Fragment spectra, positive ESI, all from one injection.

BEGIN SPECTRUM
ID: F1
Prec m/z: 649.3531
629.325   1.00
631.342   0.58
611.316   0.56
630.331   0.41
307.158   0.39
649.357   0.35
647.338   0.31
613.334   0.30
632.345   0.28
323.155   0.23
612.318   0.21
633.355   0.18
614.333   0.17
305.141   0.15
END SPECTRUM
Best ion formula, uncertain: C42H49O6+. Another ion of the same compound would help confirm this. Elutes at 6.0 min.

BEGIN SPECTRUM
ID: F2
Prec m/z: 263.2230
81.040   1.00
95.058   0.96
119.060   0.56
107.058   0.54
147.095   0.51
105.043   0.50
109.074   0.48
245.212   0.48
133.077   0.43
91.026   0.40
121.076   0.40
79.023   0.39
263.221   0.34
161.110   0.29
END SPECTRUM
Best ion formula, uncertain: C14H31O4+. May be an in-source fragment. Some main peaks are unassigned, so the spectrum may be mixed. Elutes at 6.0 min.

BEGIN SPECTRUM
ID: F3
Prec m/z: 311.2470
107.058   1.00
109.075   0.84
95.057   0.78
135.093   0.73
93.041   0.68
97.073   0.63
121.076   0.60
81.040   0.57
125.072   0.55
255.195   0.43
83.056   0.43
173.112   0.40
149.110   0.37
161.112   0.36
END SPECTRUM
Fragments with one fitting formula: 121.076 C7H9N2+. Formula: undetermined. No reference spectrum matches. Elutes at 6.0 min.

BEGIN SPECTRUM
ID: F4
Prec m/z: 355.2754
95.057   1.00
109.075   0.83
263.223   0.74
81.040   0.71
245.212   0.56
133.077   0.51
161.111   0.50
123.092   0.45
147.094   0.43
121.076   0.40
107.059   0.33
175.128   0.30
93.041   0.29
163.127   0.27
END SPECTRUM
Fragments with one fitting formula: 123.092 C7H11N2+, 121.076 C7H9N2+. Formula: undetermined. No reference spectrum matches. Elutes at 5.8 min.

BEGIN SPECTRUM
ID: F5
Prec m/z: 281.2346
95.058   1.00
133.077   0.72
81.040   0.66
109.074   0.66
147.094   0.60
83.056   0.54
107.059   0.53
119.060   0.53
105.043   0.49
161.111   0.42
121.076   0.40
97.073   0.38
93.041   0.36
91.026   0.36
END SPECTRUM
Fragments with one fitting formula: 121.076 C7H9N2+. Formula: undetermined. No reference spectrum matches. Elutes at 6.0 min.

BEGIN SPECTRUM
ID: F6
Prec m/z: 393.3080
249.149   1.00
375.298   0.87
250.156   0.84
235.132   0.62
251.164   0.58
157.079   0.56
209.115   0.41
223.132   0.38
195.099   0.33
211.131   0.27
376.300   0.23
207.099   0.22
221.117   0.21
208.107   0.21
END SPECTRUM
Precursor loses H2O to 375.298. Formula: undetermined. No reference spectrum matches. Elutes at 5.4 min.

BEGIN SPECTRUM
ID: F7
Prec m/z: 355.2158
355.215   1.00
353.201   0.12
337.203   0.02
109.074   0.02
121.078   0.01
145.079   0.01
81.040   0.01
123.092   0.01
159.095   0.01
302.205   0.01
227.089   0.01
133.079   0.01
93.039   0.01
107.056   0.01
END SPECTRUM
Fragments with one fitting formula: 123.092 C7H11N2+. Candidate ion formulas, none certain: C17H31N4O2S+ (55% of fragment height). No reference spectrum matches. Elutes at 5.5 min.

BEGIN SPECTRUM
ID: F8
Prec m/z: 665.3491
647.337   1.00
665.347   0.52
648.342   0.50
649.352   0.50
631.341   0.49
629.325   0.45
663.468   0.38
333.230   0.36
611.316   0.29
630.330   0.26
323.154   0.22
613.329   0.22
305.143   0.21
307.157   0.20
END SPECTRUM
Precursor loses H2O to 647.337, 2 H2O to 629.325, 3 H2O to 611.316. Formula: undetermined. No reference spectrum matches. Elutes at 5.7 min.

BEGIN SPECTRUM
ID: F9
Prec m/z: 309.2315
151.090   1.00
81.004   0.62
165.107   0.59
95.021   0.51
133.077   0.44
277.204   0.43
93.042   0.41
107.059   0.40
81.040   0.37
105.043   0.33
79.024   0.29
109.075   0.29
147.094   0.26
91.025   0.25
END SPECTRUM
Precursor loses CH4O to 277.204. Formula: undetermined. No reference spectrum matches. Elutes at 5.8 min.

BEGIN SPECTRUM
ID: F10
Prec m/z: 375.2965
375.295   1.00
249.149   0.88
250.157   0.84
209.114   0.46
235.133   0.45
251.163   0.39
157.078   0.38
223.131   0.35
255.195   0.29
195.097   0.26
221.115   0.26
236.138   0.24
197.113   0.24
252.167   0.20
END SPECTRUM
Formula: undetermined. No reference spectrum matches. Elutes at 6.0 min.

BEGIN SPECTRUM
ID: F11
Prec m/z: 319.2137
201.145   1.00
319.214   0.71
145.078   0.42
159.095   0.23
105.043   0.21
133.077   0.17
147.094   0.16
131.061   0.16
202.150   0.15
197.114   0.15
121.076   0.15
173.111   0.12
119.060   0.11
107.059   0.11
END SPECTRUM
Fragments with one fitting formula: 121.076 C7H9N2+, 119.060 C7H7N2+. Formula: undetermined. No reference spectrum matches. Elutes at 5.4 min.

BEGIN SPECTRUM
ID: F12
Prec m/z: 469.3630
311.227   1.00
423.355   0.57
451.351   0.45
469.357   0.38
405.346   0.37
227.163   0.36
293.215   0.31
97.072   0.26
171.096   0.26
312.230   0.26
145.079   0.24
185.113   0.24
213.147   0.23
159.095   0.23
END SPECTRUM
Precursor loses H2O to 451.351, CH2O2 to 423.355, CH2O2 + H2O to 405.346. Formula: undetermined. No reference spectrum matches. Elutes at 6.2 min.

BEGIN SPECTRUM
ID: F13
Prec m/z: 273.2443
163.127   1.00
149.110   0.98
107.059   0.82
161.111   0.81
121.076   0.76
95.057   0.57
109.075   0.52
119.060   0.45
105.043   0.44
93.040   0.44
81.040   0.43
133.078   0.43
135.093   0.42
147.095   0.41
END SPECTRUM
Formula: undetermined. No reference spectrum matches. Elutes at 6.1 min.

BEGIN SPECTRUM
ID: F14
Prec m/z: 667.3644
631.342   1.00 = C42H47O5+
649.353   0.65 = C42H49O6+
613.330   0.56 = C42H45O4+
632.348   0.40
307.159   0.34
665.474   0.30
650.358   0.27
614.334   0.26
629.328   0.24
647.335   0.19
323.155   0.18
633.353   0.16
305.144   0.15
333.228   0.12 = C17H33O6+
END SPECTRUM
C42H51O7+; most likely C42H50O7 as [M+H]+. No structure assigned. Elutes at 6.0 min.

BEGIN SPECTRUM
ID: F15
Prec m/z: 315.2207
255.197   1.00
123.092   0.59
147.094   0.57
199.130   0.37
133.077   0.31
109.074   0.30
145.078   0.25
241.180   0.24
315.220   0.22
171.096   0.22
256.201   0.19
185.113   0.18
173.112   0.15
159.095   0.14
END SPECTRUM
Fragments with one fitting formula: 123.092 C7H11N2+. Formula: undetermined. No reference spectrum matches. Elutes at 5.6 min.

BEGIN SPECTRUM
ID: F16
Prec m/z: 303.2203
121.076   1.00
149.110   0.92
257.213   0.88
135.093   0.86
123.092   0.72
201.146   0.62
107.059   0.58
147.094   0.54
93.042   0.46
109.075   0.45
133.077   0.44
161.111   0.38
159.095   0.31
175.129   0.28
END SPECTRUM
Formula: undetermined. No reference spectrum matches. Elutes at 5.8 min.

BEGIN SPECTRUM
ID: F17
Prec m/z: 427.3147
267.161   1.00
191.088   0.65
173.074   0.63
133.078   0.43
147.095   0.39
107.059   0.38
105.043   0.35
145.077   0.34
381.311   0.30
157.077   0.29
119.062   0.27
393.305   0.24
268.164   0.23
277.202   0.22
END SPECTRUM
Formula: undetermined. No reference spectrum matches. Elutes at 5.8 min.

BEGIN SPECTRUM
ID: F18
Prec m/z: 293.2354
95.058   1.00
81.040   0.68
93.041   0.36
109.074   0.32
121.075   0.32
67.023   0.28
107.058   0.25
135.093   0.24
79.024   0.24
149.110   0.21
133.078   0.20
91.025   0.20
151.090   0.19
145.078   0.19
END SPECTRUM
Formula: undetermined. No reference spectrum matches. Elutes at 5.6 min.

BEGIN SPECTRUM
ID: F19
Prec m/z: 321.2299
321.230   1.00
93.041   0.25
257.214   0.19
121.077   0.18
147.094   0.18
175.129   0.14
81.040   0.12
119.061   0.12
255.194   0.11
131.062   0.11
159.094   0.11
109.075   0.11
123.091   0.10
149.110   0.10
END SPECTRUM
Precursor loses CH2O2 + H2O to 257.214. Fragments with one fitting formula: 123.091 C7H11N2+, 119.061 C7H7N2+. Formula: undetermined. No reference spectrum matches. Elutes at 5.8 min.

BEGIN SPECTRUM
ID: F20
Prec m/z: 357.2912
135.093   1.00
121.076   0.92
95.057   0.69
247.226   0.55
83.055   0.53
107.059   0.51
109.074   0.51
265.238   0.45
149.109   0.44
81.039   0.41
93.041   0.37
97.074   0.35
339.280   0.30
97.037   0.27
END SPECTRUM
Precursor loses H2O to 339.280. Fragments with one fitting formula: 121.076 C7H9N2+. Formula: undetermined. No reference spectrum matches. Elutes at 6.1 min.

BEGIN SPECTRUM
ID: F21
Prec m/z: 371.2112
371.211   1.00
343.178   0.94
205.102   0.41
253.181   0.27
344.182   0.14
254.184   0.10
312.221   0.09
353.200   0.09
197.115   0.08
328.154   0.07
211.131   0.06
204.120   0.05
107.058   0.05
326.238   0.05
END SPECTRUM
Precursor loses C2H4 to 343.178. Candidate ion formulas, none certain: C18H32N2O4P+ (56% of fragment height). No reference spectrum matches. Elutes at 5.6 min.

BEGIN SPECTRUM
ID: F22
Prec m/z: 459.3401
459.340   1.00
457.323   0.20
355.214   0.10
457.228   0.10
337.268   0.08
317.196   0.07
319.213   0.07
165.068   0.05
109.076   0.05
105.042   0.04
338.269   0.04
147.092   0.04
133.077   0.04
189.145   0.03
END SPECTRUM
Fragments with one fitting formula: 147.092 C9H11N2+, 109.076 C6H9N2+. Formula: undetermined. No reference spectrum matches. Elutes at 6.3 min.

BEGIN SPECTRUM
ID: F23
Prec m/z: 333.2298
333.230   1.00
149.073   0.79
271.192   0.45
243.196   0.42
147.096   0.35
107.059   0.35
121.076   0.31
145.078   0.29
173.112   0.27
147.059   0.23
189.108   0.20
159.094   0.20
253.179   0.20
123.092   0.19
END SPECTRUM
Fragments with one fitting formula: 123.092 C7H11N2+, 121.076 C7H9N2+. Formula: undetermined. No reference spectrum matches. Elutes at 5.7 min.

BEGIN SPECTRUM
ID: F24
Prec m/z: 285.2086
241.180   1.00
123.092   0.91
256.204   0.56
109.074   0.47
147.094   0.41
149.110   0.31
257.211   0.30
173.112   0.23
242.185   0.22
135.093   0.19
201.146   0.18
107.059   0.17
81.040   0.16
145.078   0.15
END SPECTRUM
Fragments with one fitting formula: 123.092 C7H11N2+. Formula: undetermined. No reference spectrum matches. Elutes at 5.4 min.

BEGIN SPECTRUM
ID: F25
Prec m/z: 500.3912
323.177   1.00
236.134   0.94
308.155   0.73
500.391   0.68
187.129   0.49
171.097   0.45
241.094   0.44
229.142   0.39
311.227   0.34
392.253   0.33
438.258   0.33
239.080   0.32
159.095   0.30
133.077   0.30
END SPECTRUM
Fragments with one fitting formula: 133.077 C8H9N2+. Formula: undetermined. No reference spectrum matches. Elutes at 5.4 min.

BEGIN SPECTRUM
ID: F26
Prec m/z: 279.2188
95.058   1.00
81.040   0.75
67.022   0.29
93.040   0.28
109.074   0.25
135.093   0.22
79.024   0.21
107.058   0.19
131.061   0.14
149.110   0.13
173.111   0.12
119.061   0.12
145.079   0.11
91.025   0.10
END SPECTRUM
Formula: undetermined. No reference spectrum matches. Elutes at 5.7 min.

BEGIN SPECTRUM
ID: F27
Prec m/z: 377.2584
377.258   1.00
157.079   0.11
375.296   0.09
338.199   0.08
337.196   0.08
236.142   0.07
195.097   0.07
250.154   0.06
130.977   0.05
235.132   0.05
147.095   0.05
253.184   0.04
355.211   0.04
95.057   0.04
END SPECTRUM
Formula: undetermined. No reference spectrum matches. Elutes at 5.7 min.

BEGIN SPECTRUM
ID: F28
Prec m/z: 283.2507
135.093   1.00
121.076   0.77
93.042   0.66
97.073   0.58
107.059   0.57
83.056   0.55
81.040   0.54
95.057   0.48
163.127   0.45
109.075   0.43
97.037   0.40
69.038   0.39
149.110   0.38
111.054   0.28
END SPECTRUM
Formula: undetermined. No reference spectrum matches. Elutes at 6.3 min.

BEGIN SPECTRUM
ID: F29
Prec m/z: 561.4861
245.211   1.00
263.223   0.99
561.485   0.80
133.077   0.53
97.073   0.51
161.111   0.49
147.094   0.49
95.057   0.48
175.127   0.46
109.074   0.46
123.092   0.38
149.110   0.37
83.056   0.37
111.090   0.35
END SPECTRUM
Fragments with one fitting formula: 123.092 C7H11N2+. Formula: undetermined. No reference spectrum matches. Elutes at 6.0 min.

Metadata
Organism or sample type: Tricholoma pardinum
Instrument: impact HD
Material: mushroom fruiting body tissue
Setting: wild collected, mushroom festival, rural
Extract: methanol
Project: Mount Pisgah Mushrooms 2019 Samples
